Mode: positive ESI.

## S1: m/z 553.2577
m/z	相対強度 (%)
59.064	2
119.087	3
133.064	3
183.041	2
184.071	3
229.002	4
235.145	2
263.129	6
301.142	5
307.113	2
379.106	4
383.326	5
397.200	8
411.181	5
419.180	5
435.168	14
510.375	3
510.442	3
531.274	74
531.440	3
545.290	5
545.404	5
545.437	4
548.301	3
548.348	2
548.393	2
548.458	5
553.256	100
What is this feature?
Ion formula probably C33H38NaO6+. Another ion of the same compound would help confirm this. It comes off at 183 s.

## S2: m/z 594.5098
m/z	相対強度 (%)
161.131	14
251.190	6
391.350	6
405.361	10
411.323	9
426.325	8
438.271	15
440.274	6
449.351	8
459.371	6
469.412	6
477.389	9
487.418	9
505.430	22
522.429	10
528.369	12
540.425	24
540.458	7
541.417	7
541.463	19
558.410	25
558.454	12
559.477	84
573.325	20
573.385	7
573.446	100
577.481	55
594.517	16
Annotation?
Ion formula probably C36H68NO5+. It comes off at 185 s.

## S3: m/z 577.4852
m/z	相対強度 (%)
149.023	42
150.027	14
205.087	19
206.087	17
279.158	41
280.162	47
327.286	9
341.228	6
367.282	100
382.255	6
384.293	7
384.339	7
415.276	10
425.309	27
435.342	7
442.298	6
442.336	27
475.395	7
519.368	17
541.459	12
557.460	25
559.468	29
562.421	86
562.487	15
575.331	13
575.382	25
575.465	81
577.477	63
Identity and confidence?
Ion formula probably C36H65O5+. It comes off at 188 s.

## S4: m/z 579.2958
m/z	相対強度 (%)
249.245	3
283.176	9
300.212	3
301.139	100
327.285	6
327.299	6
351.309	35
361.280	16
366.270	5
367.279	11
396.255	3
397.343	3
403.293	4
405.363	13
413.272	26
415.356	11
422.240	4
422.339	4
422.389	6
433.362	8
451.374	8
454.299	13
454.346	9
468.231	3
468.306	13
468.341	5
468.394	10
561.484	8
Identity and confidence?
Ion formula probably C32H44NaO8+. This scan alone may not settle the call. It comes off at 190 s.

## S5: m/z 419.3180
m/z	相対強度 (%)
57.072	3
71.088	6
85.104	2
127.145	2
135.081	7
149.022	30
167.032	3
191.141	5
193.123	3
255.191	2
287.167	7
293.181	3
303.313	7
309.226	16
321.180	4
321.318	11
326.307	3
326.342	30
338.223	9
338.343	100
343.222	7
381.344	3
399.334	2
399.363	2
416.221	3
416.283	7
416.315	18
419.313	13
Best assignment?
Ion formula probably C26H43O4+. This scan alone may not settle the call. Much of the strong signal is not assigned to this ion. It comes off at 259 s.

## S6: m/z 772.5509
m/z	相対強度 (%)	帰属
184.071	17
279.231	1	C18H31O2+
280.234	1
281.243	1
293.250	1
312.325	3	C20H42NO+
380.270	1
396.260	2
405.209	1
405.304	1
405.347	1	C23H50O3P+
419.387	1
449.364	1	C28H49O4+
525.471	2
543.481	7
561.487	19	C36H65O4+
578.334	1
578.378	1	C29H57NO8P+
578.445	2
578.510	7	C36H68NO4+
754.542	1
755.568	1
772.550	100	precursor
Annotation?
Tentatively the lipid PC 34:3;O (C42H78NO9P, [M+H]+). Estimated probability 0.66. It comes off at 263 s.

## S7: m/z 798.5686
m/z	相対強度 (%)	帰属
149.023	2
184.073	25	C5H15NO4P+
391.284	16	C24H39O4+
778.542	3
780.556	100	C44H79NO8P+
796.547	22
798.567	66	precursor
What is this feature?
Ion C44H81NO9P+, likely [M+H]+ of C44H80NO9P; structure open. Likely class: Glycerophospholipids. Estimated probability 0.89. It comes off at 268 s.

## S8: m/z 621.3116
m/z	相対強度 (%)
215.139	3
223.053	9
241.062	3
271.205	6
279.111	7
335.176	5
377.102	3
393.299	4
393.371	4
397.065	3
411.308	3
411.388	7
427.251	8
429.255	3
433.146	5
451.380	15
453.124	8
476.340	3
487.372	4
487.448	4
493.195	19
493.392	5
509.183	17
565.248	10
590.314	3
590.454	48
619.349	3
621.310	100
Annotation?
The ion is C33H51O7P2+. This scan alone may not settle the call. It comes off at 275 s.

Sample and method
Sample metadata: method: QTOF positive mode; run type: pooled QC
Title: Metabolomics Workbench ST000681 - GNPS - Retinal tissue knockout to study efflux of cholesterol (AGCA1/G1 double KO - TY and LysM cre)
